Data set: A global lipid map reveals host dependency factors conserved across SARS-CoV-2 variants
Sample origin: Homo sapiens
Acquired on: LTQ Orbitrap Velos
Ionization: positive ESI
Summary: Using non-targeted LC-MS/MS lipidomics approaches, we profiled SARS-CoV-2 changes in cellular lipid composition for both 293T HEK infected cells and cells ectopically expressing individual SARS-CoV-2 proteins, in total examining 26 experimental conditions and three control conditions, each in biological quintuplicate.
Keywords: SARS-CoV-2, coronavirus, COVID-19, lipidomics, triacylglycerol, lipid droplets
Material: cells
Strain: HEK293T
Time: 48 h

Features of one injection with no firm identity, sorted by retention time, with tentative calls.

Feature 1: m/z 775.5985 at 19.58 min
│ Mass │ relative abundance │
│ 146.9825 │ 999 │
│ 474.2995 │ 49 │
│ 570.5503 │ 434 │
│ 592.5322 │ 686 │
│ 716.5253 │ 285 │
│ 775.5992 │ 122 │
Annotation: Ion formula C42H84N2O8P+; adduct and structure open. Class: Glycerophospholipids. This scan alone may not settle the call.
Annotated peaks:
474.2995 C24H45NO6P+
570.5503 C38H70N2O+•
592.5322 C37H70NO4+
716.5253 C39H75NO8P+ loss of C3H9N
775.5992 C42H84N2O8P+ precursor

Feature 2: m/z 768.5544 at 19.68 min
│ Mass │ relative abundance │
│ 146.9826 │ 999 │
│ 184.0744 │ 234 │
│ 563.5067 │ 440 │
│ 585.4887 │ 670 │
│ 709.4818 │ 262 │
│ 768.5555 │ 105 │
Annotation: Ion C41H80NNaO8P+, likely [M+Na]+ of C41H80NO8P; structure open.
Annotated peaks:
146.9826 C2H5NaO4P+
563.5067 C36H67O4+
709.4818 C38H71NaO8P+ loss of C3H9N
768.5555 C41H80NNaO8P+ precursor

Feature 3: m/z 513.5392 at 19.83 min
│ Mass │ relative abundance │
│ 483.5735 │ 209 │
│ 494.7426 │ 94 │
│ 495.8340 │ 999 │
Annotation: Reads as inorganic or metal-containing ion.

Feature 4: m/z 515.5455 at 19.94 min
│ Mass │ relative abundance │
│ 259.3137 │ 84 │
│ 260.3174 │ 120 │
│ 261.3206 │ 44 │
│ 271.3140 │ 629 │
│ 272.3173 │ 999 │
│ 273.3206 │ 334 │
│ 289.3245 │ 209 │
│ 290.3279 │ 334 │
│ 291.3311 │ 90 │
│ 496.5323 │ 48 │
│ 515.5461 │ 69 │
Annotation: Reads as inorganic or metal-containing ion. This scan alone may not settle the call.

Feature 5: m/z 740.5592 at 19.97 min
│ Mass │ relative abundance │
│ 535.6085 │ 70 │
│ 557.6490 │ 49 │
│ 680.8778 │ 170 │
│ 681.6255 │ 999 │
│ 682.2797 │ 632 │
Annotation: Ion formula probably C40H80NNaO7P+. This scan alone may not settle the call. Much of the strong signal is not assigned to this ion.

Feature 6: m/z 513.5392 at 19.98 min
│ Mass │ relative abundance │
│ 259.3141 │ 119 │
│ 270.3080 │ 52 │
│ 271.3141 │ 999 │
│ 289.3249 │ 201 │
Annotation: Reads as inorganic or metal-containing ion. This scan alone may not settle the call.

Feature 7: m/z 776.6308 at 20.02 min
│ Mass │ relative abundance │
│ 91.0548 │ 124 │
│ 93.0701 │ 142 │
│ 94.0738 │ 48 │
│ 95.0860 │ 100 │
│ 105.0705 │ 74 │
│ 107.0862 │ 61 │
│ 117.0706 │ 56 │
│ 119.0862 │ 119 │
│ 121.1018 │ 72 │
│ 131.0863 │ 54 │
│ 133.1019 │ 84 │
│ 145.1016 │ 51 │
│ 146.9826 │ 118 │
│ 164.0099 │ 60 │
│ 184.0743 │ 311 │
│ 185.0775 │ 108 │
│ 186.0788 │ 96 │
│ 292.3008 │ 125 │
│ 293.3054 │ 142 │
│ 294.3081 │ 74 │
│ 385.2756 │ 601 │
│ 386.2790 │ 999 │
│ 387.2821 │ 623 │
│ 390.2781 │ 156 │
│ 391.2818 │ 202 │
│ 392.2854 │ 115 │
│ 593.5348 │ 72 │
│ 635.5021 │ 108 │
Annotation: By mass alone: 145.1016 C11H13+, 133.1019 C10H13+, 131.0863 C10H11+, 121.1018 C9H13+, 119.0862 C9H11+, 117.0706 C9H9+, 107.0862 C8H11+, 105.0705 C8H9+, 95.0860 C7H11+, 93.0701 C7H9+, 91.0548 C7H7+. No formula scored well. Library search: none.

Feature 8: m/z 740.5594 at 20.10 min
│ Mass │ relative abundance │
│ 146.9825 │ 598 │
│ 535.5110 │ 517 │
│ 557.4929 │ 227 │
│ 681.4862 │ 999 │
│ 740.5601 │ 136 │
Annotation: A weak lead: PC O-32:1, C40H80NO7P, [M+Na]+.
Annotated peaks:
146.9825 C2H5NaO4P+
535.5110 C35H67O3+
557.4929 C35H66NaO3+
681.4862 C37H71NaO7P+ loss of C3H9N
740.5601 C40H80NNaO7P+ precursor

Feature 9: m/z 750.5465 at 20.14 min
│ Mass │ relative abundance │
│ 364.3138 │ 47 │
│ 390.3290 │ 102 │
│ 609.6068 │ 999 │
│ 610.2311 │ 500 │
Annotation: Ion formula C43H77NO7P+; adduct and structure open. This scan alone may not settle the call. Much of the strong signal is not assigned to this ion.

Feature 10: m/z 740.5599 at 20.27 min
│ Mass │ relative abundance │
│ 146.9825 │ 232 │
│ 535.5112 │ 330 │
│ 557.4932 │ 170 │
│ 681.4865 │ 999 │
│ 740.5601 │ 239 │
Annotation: A weak lead: PC O-32:1, C40H80NO7P, [M+Na]+.
Annotated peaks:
146.9825 C2H5NaO4P+
535.5112 C35H67O3+
557.4932 C35H66NaO3+
681.4865 C37H71NaO7P+ loss of C3H9N
740.5601 C40H80NNaO7P+ precursor

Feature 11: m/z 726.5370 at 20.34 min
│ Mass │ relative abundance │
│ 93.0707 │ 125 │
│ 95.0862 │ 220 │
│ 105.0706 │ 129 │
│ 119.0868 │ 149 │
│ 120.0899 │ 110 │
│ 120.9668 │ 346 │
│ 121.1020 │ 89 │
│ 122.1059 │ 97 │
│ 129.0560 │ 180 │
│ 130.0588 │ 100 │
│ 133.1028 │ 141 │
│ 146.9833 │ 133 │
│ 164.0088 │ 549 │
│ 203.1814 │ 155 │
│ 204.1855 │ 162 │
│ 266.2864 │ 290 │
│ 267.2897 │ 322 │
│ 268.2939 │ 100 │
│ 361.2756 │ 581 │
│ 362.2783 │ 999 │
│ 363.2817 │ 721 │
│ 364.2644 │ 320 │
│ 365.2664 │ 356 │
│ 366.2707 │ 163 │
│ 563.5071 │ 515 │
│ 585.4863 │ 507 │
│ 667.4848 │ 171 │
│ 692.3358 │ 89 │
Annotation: Ion formula probably C41H75NO7P+. The selected precursor is its M+2 isotope peak.

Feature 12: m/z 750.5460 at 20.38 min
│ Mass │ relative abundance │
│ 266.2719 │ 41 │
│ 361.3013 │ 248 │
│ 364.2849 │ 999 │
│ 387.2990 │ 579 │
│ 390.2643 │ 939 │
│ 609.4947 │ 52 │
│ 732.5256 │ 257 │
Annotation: Ion formula C43H77NO7P+; adduct and structure open. This scan alone may not settle the call.

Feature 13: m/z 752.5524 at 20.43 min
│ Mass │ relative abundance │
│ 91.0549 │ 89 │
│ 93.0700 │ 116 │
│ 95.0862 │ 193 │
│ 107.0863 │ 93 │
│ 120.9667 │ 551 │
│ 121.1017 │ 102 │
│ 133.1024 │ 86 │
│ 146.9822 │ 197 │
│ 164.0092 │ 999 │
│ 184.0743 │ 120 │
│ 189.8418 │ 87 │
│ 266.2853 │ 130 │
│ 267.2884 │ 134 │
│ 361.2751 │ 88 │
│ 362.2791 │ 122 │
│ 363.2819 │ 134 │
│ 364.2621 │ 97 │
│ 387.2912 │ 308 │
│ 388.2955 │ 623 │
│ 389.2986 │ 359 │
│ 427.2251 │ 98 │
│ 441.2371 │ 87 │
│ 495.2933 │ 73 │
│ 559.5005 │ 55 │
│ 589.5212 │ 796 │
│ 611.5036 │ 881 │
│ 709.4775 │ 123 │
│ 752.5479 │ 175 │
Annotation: By mass alone: 121.1017 C9H13+, 107.0863 C8H11+, 95.0862 C7H11+, 93.0700 C7H9+, 91.0549 C7H7+. No formula scored well. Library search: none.

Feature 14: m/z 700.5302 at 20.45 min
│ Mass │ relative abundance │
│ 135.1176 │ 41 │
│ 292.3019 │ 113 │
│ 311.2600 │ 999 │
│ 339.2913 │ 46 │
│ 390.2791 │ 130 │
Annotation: Probably PE O-34:3, C39H74NO7P, as [M+H]+.
Annotated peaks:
135.1176 C10H15+
292.3019 C20H38N+
311.2600 C19H35O3+
339.2913 C21H39O3+
390.2791 C20H41NO4P+

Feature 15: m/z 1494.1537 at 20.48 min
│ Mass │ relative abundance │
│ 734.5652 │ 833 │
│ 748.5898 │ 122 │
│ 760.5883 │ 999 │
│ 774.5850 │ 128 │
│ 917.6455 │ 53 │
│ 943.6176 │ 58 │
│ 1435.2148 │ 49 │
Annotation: Ion formula probably C80H164N2NaO16P2+. Another ion of the same compound would help confirm this. Much of the strong signal is not assigned to this ion.

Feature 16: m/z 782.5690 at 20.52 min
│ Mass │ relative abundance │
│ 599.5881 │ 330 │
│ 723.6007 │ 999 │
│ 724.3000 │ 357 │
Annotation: Ion formula probably C42H82NNaO8P+. This scan alone may not settle the call.

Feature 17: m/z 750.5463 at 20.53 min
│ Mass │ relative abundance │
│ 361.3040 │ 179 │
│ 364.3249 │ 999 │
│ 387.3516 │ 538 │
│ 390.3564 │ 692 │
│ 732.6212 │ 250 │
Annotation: Ion formula probably C43H77NO7P+. This scan alone may not settle the call.

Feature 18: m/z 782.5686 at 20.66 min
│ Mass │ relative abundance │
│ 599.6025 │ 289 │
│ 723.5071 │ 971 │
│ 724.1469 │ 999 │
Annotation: Ion formula probably C42H82NNaO8P+. This scan alone may not settle the call. Much of the strong signal is not assigned to this ion.

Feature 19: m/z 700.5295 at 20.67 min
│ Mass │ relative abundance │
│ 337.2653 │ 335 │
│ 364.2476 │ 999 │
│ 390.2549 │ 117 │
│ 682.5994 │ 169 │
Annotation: Ion formula probably C39H75NO7P+. This scan alone may not settle the call.
